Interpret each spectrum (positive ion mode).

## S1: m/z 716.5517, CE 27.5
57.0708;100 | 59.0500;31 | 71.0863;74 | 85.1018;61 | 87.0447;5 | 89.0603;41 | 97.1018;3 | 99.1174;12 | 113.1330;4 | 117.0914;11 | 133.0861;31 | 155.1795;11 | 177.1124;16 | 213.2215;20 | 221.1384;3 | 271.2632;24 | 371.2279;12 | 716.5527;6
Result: Ion C36H78NO12+, likely [M+NH4]+ of C36H74O12; structure open.
Structure candidates for C36H74O12 [M+NH4]+, most likely first: CCCCCCCCCCOCC(C)OCC(C)OCC(C)OCC(C)OCCOCCOCCOCCOCCOCCOCCO (in silico) 16%; not listed 84%
Peaks: 57.0708 C4H9+; 59.0500 C3H7O+; 71.0863 C5H11+; 85.1018 C6H13+; 87.0447 C4H7O2+; 89.0603 C4H9O2+; 99.1174 C7H15+; 113.1330 C8H17+; 117.0914 C6H13O2+; 133.0861 C6H13O3+; 155.1795 C11H23+; 177.1124 C8H17O4+; 213.2215 C14H29O+; 271.2632 C17H35O2+; 371.2279 C16H35O9+; 716.5527 C36H78NO12+ (precursor)

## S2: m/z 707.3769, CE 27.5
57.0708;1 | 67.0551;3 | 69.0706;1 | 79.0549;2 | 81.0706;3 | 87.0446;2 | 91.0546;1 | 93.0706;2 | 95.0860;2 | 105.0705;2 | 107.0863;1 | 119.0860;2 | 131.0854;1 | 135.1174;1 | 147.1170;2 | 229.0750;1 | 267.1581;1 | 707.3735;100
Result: Fragments with one fitting formula: 147.1170 C11H15+, 135.1174 C10H15+, 131.0854 C10H11+, 119.0860 C9H11+, 107.0863 C8H11+, 105.0705 C8H9+, 95.0860 C7H11+, 93.0706 C7H9+, 91.0546 C7H7+, 87.0446 C4H7O2+, 81.0706 C6H9+, 79.0549 C6H7+, 69.0706 C5H9+. Commonly read as 91.0546 (benzyl or tropylium), though other structures fit.

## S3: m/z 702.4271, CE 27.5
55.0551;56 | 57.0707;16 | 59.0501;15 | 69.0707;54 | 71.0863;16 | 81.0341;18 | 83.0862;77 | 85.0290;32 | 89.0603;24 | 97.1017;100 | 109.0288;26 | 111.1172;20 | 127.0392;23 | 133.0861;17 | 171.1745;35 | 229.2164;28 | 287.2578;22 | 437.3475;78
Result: Fragments with one fitting formula: 171.1745 C11H23O+, 133.0861 C6H13O3+, 127.0392 C6H7O3+, 111.1172 C8H15+, 109.0288 C6H5O2+, 97.1017 C7H13+, 89.0603 C4H9O2+, 85.0290 C4H5O2+, 83.0862 C6H11+, 81.0341 C5H5O+. Commonly read as 133.0861 (polyethylene glycol unit), 89.0603 (polyethylene glycol unit), though other structures fit. Candidate ion formulas, none certain: C32H64NO15+ (76% of fragment height).

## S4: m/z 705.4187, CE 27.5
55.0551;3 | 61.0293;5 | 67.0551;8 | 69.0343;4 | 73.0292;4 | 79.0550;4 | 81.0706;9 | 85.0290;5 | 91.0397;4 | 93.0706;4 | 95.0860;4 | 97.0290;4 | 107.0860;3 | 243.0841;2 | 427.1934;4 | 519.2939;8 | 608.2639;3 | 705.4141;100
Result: Fragments with one fitting formula: 107.0860 C8H11+, 97.0290 C5H5O2+, 95.0860 C7H11+, 93.0706 C7H9+, 91.0397 C3H7O3+, 85.0290 C4H5O2+, 81.0706 C6H9+, 79.0550 C6H7+, 73.0292 C3H5O2+.

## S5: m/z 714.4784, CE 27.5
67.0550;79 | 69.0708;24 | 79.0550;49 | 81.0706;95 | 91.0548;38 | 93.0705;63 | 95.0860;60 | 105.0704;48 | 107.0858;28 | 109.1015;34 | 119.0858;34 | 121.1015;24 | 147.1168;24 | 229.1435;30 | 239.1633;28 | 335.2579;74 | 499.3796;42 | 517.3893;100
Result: Fragments with one fitting formula: 147.1168 C11H15+, 121.1015 C9H13+, 119.0858 C9H11+, 109.1015 C8H13+, 107.0858 C8H11+, 105.0704 C8H9+, 95.0860 C7H11+, 93.0705 C7H9+, 91.0548 C7H7+, 81.0706 C6H9+, 79.0550 C6H7+. Commonly read as 91.0548 (benzyl or tropylium), though other structures fit.

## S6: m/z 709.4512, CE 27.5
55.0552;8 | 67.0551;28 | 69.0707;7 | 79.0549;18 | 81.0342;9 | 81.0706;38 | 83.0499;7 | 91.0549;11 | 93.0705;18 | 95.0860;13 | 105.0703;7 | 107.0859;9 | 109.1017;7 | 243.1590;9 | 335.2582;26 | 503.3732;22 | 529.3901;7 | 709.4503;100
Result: Tentative composition C39H65O11+.
Peaks: 55.0552 C4H7+; 67.0551 C5H7+; 69.0707 C5H9+; 79.0549 C6H7+; 81.0342 C5H5O+; 81.0706 C6H9+; 83.0499 C5H7O+; 91.0549 C7H7+; 93.0705 C7H9+; 95.0860 C7H11+; 105.0703 C8H9+; 107.0859 C8H11+; 109.1017 C8H13+; 243.1590 C13H23O4+; 335.2582 C21H35O3+; 503.3732 C31H51O5+; 529.3901 C33H53O5+ loss of C6H12O6; 709.4503 C39H65O11+ (precursor)

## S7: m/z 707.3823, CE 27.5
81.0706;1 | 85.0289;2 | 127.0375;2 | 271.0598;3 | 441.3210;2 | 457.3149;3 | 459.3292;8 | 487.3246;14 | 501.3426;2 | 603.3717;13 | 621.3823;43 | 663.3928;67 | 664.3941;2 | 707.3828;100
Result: Neutral losses: CO2 to 663.3928, C3H2O3 to 621.3823. Candidate ion formulas, none certain: C38H59O10S+ (86% of fragment height).

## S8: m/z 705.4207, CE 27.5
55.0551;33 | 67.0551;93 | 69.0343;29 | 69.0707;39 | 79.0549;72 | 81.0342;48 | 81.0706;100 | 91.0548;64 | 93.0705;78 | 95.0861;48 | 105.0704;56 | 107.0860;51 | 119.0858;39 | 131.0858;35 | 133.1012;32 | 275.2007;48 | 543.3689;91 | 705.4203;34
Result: Tentative composition C39H61O11+.
Peaks: 55.0551 C4H7+; 67.0551 C5H7+; 69.0343 C4H5O+; 69.0707 C5H9+; 79.0549 C6H7+; 81.0342 C5H5O+; 81.0706 C6H9+; 91.0548 C7H7+; 93.0705 C7H9+; 95.0861 C7H11+; 105.0704 C8H9+; 107.0860 C8H11+; 119.0858 C9H11+; 131.0858 C10H11+; 133.1012 C10H13+; 275.2007 C18H27O2+; 543.3689 C33H51O6+ loss of C6H10O5; 705.4203 C39H61O11+ (precursor)

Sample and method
Source given for the study: Erythrina variegata
Instrument: Q Exactive
Study: Reference metabolome of Erythrina variegata, several tissues, redundant spectra removed
